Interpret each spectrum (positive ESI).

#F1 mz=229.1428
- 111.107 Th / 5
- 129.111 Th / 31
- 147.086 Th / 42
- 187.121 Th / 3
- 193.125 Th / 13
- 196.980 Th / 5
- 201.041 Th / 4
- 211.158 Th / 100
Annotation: Tentative composition C12H21O4+. A better scan would help confirm this. Much of the strong signal is not assigned to this ion. RT 9.2 min.

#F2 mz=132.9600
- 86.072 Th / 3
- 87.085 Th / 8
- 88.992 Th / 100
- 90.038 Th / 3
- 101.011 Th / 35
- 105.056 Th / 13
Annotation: Reads as inorganic or metal-containing ion. A better scan would help confirm this. Confidence 0.78. RT 9.2 min.

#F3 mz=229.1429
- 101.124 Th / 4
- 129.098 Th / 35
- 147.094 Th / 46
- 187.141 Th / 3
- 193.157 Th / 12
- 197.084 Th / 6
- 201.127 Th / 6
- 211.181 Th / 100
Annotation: Tentative composition C12H21O4+. A better scan would help confirm this. Much of the strong signal is not assigned to this ion. RT 9.2 min.

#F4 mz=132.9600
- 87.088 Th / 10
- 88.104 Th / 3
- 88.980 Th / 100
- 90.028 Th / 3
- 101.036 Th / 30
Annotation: Reads as inorganic or metal-containing ion. Confidence 0.80. RT 9.2 min.

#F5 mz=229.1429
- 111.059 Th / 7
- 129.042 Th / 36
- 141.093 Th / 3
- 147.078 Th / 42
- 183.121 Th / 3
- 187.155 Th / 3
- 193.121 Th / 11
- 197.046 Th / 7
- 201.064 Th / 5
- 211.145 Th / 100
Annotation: Tentative composition C12H21O4+. A better scan would help confirm this. Much of the strong signal is not assigned to this ion. RT 9.2 min.

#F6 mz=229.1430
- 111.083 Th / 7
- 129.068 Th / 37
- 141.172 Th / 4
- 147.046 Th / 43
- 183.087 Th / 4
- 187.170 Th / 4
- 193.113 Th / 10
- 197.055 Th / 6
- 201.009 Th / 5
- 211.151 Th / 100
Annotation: Tentative composition C12H21O4+. A better scan would help confirm this. Much of the strong signal is not assigned to this ion. RT 9.2 min.

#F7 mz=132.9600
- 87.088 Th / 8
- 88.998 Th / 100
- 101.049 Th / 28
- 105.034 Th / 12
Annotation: Reads as inorganic or metal-containing ion. A better scan would help confirm this. Confidence 0.78. RT 9.3 min.

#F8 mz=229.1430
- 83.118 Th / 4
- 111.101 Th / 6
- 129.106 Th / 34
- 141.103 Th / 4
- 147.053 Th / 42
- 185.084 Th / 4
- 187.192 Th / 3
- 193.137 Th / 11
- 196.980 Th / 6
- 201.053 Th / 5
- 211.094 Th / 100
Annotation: Ion formula C12H21O4+; adduct and structure open. A better scan would help confirm this. Much of the strong signal is not assigned to this ion. RT 9.3 min.

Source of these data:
Organism: Homo sapiens
Instrument: LTQ Orbitrap Velos (Thermo Scientific)
Material: maternal plasma
Dataset: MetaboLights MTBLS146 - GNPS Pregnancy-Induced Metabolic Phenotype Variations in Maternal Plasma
